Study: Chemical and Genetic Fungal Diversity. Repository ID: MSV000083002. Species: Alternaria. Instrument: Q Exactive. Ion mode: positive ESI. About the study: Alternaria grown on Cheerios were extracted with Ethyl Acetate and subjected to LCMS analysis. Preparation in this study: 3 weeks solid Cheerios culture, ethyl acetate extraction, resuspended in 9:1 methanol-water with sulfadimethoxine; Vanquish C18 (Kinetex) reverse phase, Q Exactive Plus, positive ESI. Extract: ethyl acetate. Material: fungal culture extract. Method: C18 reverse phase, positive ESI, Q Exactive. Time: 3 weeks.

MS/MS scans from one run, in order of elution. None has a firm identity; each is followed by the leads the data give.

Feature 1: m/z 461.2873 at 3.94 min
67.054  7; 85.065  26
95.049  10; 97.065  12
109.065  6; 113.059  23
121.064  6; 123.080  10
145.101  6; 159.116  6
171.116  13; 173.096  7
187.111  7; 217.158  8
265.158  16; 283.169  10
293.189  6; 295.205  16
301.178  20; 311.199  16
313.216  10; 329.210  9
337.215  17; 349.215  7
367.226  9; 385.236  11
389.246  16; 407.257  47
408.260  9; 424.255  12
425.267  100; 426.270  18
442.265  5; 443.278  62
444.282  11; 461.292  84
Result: Mass differences fit H2O to 443.278, 2 H2O to 425.267, 3 H2O to 407.257. Ranked ion formulas (unconfirmed): C27H41O6+ 0.85; C26H38N4NaO2+ 0.12. Under C27H41O6+: fragment formulas: 443.278 C27H39O5+, 425.267 C27H37O4+, 407.257 C27H35O3+, 389.246 C27H33O2+, 385.236 C24H33O4+, 367.226 C24H31O3+, 349.215 C24H29O2+, 329.210 C21H29O3+, 313.216 C21H29O2+, 311.199 C21H27O2+, 301.178 C19H25O3+, 295.205 C21H27O+, 283.169 C19H23O2+, 217.158 C15H21O+, 187.111 C13H15O+, 173.096 C12H13O+, 171.116 C13H15+, 159.116 C12H15+, 145.101 C11H13+, 123.080 C8H11O+, 121.064 C8H9O+, 113.059 C6H9O2+, 109.065 C7H9O+, 97.065 C6H9O+, 95.049 C6H7O+, 85.065 C5H9O+, 67.054 C5H7+. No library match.

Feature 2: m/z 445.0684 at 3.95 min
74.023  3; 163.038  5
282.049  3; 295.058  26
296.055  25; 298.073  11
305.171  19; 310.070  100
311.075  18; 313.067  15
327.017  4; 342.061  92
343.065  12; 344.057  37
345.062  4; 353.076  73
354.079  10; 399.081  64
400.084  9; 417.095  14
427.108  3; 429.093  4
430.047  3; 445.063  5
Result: Ranked ion formulas (unconfirmed): C20H17N2O8S+ 0.64. The first would be C20H16N2O8S as [M+H]+. Under C20H17N2O8S+: fragment formulas: 399.081 C19H15N2O8+, 353.076 C18H13N2O6+, 344.057 C17H14NO5S+, 310.070 C17H12NO5+, 296.055 C16H10NO5+, 163.038 C9H7O3+. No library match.

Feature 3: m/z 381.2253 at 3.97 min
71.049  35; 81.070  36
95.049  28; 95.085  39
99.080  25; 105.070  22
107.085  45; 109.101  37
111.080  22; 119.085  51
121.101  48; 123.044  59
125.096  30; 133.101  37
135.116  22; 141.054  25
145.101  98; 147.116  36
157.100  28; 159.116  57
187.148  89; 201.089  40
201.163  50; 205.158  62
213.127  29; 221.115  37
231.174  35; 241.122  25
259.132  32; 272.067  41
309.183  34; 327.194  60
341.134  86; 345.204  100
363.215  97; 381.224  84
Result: Mass differences fit H2O to 363.215, 2 H2O to 345.204, 3 H2O to 327.194, C6H12O6 to 201.163. Ranked ion formulas (unconfirmed): C21H33O6+ 0.84; C20H30N4NaO2+ 0.13. Under C21H33O6+: main product ions: 363.215 C21H31O5+, 345.204 C21H29O4+, 327.194 C21H27O3+, 309.183 C21H25O2+, 231.174 C16H23O+, 205.158 C14H21O+, 201.163 C15H21+, 187.148 C14H19+, 159.116 C12H15+, 157.100 C12H13+, 147.116 C11H15+, 145.101 C11H13+, 141.054 C7H9O3+, 135.116 C10H15+, 133.101 C10H13+, 125.096 C8H13O+, 123.044 C7H7O2+, 119.085 C9H11+, 111.080 C7H11O+, 109.101 C8H13+, 107.085 C8H11+, 105.070 C8H9+, 99.080 C6H11O+, 95.085 C7H11+, 95.049 C6H7O+, 81.070 C6H9+, 71.049 C4H7O+. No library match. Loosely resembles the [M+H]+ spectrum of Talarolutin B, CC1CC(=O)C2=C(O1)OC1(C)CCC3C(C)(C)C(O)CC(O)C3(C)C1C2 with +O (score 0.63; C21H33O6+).

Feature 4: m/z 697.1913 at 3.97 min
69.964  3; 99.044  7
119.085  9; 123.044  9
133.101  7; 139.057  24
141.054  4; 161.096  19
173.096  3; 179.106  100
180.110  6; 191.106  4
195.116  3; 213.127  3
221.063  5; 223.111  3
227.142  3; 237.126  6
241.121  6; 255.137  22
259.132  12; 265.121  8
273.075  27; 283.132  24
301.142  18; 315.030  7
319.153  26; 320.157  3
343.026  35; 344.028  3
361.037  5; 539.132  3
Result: Ranked ion formulas (unconfirmed): C26H37N2O20+ 0.54. The first would be C26H36N2O20 as [M+H]+. Under C26H37N2O20+: assigned ions: 319.153 C18H23O5+, 315.030 C7H11N2O12+, 301.142 C18H21O4+, 283.132 C18H19O3+, 273.075 C15H13O5+, 265.121 C18H17O2+, 259.132 C16H19O3+, 255.137 C17H19O2+, 241.121 C16H17O2+, 237.126 C17H17O+, 191.106 C12H15O2+, 179.106 C11H15O2+, 161.096 C11H13O+, 133.101 C10H13+, 123.044 C7H7O2+, 119.085 C9H11+, 99.044 C5H7O2+. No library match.

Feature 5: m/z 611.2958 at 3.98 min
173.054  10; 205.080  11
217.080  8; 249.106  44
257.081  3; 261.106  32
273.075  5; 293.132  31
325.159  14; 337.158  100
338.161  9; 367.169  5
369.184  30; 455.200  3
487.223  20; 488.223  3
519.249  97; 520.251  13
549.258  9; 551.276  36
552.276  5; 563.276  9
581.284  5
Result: Mass differences fit C2H4O2 to 551.276. No confident formula. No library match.

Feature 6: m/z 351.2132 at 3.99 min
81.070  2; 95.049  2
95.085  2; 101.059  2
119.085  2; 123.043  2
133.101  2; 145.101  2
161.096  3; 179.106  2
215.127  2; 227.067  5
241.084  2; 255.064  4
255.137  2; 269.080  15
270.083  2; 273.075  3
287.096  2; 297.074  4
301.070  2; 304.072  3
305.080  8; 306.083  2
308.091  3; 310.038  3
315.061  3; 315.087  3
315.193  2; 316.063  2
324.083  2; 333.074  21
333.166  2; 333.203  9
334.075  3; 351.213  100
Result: Best ion formula, uncertain: C18H32NaO5+. A better scan would help confirm this.

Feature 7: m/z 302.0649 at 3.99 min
203.070  2; 206.081  4
212.069  3; 228.064  4 [C13H10NO3+ (C2H2O3 lost)]
231.065  26 [C13H11O4+ (C2HNO2 lost)]; 234.076  3
240.065  34 [C14H10NO3+ (CH2O3 lost)]; 241.036  2
242.043  2; 247.023  3
256.059  6 [C14H10NO4+ (CH2O2 lost)]; 257.043  8 [C14H9O5+ (CH3NO lost)]
258.075  27 [C14H12NO4+ (CO2 lost)]; 259.049  3
261.075  7; 262.070  23
274.071  4 [C14H12NO5+ (CO lost)]; 275.054  4 [C14H11O6+ (HCN lost)]
276.086  50; 283.169  3
284.055  78 [C15H10NO5+ (H2O lost)]; 285.057  6
285.086  31; 286.070  8
302.065  100 [precursor]
Result: Ion C15H12NO6+, likely [M+H]+ of C15H11NO6; structure open. A better scan would help confirm this. Estimated probability 0.71.

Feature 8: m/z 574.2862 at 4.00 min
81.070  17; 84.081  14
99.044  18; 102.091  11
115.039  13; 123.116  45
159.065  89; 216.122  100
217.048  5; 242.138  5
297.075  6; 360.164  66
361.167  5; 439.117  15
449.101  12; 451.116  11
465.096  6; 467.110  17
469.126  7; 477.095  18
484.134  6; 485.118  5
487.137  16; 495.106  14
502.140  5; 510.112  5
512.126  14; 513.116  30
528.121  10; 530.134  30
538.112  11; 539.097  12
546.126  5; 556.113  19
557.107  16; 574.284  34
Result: Low-mass fragments fit 159.065 C7H11O4+, 123.116 C9H15+, 115.039 C5H7O3+, 102.091 C5H12NO+, 99.044 C5H7O2+, 84.081 C5H10N+, 81.070 C6H9+. No confident formula. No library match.

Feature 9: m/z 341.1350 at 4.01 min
123.044  1; 163.036  6 [C7H8NaO3+]
189.054  1 [C11H9O3+]; 201.088  32 [C11H14NaO2+]
202.091  2; 296.090  1
305.137  2 [C17H21O5+ (CHNa lost)]; 341.135  100 [precursor]
Result: Ion C18H22NaO5+, likely [M+Na]+ of C18H22O5; structure open. Another ion of the same compound would help confirm this. Estimated probability 0.82.

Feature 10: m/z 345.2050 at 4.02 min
69.070  11 [C5H9+]; 81.070  20 [C6H9+]
83.049  18 [C5H7O+]; 85.028  36 [C4H5O2+]
93.070  9 [C7H9+]; 95.049  20 [C6H7O+]
95.085  10 [C7H11+]; 107.085  16 [C8H11+]
109.101  23 [C8H13+]; 119.085  9 [C9H11+]
121.101  12; 123.044  27 [C7H7O2+]
141.054  18 [C7H9O3+]; 145.101  38 [C11H13+]
147.116  23 [C11H15+]; 157.101  11 [C12H13+]
159.116  25 [C12H15+]; 163.072  37
171.116  10 [C13H15+]; 177.088  100
185.132  10 [C14H17+]; 187.148  29 [C14H19+]
197.132  8 [C15H17+]; 201.163  11 [C15H21+]
203.106  8 [C13H15O2+]; 205.158  10 [C14H21O+]
207.098  52; 213.127  9 [C15H17O+]
221.115  15; 225.127  9 [C16H17O+]
243.137  9 [C16H19O2+]; 281.189  9 [C20H25O+ (CH2O2 + H2O lost)]
287.163  16 [C18H23O3+ (C3H6O lost)]; 309.184  23 [C21H25O2+ (2 H2O lost)]
327.194  63 [C21H27O3+ (H2O lost)]; 345.205  85 [precursor]
Result: Ion formula C21H29O4+; adduct and structure open. Estimated probability 1.00.

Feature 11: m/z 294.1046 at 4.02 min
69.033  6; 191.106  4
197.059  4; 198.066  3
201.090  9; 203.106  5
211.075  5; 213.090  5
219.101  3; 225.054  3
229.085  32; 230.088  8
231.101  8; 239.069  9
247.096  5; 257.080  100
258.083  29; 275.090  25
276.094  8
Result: [M+H]+ of C15H16O6; best candidate, uncertain: Altenuene, COc1cc(O)c2c(c1)C1=CC(O)C(O)CC1(C)OC2=O. The selected precursor is its M+1 isotope peak. Estimated probability 0.53.

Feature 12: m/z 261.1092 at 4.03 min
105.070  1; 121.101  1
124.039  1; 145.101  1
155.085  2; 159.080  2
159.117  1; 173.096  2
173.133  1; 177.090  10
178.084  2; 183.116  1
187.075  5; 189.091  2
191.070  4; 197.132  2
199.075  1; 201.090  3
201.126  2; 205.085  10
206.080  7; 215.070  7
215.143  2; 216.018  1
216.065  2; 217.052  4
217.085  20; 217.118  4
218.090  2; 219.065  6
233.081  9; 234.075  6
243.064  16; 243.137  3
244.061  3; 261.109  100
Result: Ion formula C13H18NaO4+; adduct and structure open. Another ion of the same compound would help confirm this.

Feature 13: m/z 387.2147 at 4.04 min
91.054  1; 103.054  1
109.065  1; 123.044  1
135.044  1 [C8H7O2+]; 149.059  1
150.067  1; 153.054  2 [C8H9O3+]
163.036  4 [C7H8NaO3+]; 191.070  10 [C11H11O3+]
193.049  4 [C10H9O4+]; 197.080  2 [C10H13O4+]
201.054  1; 219.065  1
229.155  5 [C14H22NaO+]; 245.150  1 [C14H22NaO2+]
246.154  2; 247.166  29 [C14H24NaO2+]
248.170  3; 271.060  1
326.077  2; 351.085  3
368.191  1; 369.202  9 [C21H30NaO4+ (H2O lost)]
370.205  1; 387.212  100 [precursor]
Result: Ion C21H32NaO5+, likely [M+Na]+ of C21H32O5; structure open. Estimated probability 0.78.

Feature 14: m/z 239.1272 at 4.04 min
99.044  13 [C5H7O2+]; 119.085  8 [C9H11+]
125.023  4 [C6H5O3+]; 125.059  3
133.101  15 [C10H13+]; 139.039  4
142.050  4; 147.116  6 [C11H15+ (C2H4O4 lost)]
153.090  11 [C9H13O2+ (C4H6O2 lost)]; 157.101  6 [C12H13+ (CH6O4 lost)]
161.096  22 [C11H13O+ (C2H6O3 lost)]; 175.111  30 [C12H15O+ (CH2O2 + H2O lost)]
177.127  5 [C12H17O+ (CH2O3 lost)]; 179.106  5 [C11H15O2+ (C2H4O2 lost)]
181.085  6 [C10H13O3+ (C3H6O lost)]; 193.122  15 [C12H17O2+ (CH2O2 lost)]
197.080  4; 198.112  100
199.115  5; 203.106  18 [C13H15O2+ (2 H2O lost)]
221.081  6; 221.116  19 [C13H17O3+ (H2O lost)]
Result: Ion C13H19O4+, likely [M+H]+ of C13H18O4; structure open. Estimated probability 0.95.

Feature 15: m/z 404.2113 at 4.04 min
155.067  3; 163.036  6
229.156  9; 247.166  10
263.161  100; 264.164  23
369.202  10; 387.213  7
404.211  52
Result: Ion C21H32NaO6+, likely [M+Na]+ of C21H32O6; structure open. The selected precursor is its M+1 isotope peak. Estimated probability 0.79.

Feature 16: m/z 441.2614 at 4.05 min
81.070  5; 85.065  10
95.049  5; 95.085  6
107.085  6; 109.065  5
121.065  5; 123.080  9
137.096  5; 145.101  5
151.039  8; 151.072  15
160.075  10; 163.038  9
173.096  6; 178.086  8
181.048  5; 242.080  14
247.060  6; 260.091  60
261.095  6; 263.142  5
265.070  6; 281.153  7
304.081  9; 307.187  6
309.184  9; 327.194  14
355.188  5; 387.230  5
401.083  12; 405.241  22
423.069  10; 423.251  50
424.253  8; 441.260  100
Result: Mass differences fit H2O to 423.251, 2 H2O to 405.241. Low-mass fragments fit 145.101 C11H13+, 137.096 C9H13O+, 123.080 C8H11O+, 121.065 C8H9O+, 109.065 C7H9O+, 107.085 C8H11+, 95.085 C7H11+, 95.049 C6H7O+, 85.065 C5H9O+, 81.070 C6H9+. Ranked ion formulas (unconfirmed): C22H38ClN4O3+ 0.10. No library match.
